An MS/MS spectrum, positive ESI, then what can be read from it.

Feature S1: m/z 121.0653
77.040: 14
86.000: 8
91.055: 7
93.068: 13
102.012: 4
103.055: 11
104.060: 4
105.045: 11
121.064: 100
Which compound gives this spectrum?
Losses from the precursor: H2O to 103.055, CH2O to 91.055. Composition C8H9O+; not identified further. This scan alone may not settle the call. Elutes at 0.5 min.

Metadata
Organism: Homo sapiens
MS platform: maXis impact HD
Material: stool (fecal swab)
Extract: 90% ethanol-water
Method: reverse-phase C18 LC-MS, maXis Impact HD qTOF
Data set: American Gut Phase 1 - Metabolomics
